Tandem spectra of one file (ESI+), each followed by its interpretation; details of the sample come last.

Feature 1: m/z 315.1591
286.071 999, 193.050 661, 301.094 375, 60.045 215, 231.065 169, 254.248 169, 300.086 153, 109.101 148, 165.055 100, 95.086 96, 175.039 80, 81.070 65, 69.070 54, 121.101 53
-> By mass alone: 121.101 C9H13+, 109.101 C8H13+, 95.086 C7H11+, 81.070 C6H9+, 69.070 C5H9+, 60.045 C2H6NO+. RT 288 s.

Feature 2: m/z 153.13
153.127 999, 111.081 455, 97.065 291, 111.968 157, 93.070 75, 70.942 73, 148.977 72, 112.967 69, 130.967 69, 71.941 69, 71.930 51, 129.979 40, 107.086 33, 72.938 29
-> No annotation. RT 297 s.

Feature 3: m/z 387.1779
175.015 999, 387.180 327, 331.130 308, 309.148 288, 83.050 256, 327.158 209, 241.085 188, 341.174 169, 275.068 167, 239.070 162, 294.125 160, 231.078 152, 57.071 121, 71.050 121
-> By mass alone: 83.050 C5H7O+, 71.050 C4H7O+, 57.071 C4H9+. RT 288 s.

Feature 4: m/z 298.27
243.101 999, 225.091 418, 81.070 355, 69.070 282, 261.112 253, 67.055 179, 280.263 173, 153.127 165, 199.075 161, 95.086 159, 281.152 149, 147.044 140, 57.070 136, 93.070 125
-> By mass alone: 95.086 C7H11+, 93.070 C7H9+, 81.070 C6H9+, 69.070 C5H9+, 67.055 C5H7+, 57.070 C4H9+. RT 296 s.

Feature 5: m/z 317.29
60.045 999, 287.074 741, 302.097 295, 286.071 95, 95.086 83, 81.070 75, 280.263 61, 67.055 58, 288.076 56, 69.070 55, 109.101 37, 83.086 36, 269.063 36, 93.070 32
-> By mass alone: 95.086 C7H11+, 81.070 C6H9+, 69.070 C5H9+, 67.055 C5H7+, 60.045 C2H6NO+. RT 290 s.

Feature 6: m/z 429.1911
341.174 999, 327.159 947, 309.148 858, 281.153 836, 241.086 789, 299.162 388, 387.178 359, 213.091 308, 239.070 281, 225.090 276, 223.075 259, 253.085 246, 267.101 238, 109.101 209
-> By mass alone: 109.101 C8H13+. RT 287 s.

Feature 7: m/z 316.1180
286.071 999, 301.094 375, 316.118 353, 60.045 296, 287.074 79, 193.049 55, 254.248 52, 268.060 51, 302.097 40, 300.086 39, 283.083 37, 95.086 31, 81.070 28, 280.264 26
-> By mass alone: 60.045 C2H6NO+. RT 288 s.

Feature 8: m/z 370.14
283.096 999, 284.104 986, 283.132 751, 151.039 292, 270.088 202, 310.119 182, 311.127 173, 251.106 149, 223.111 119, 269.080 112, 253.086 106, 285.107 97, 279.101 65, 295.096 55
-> Unknown. RT 295 s.

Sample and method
Source: Euphorbiaceae
Acquired on: Q-Exactive Plus
Preparation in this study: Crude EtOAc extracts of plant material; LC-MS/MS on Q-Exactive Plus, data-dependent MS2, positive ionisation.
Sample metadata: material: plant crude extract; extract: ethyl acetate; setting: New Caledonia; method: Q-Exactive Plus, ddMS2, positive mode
Dataset: New Caledonian Euphorbiaceae part2
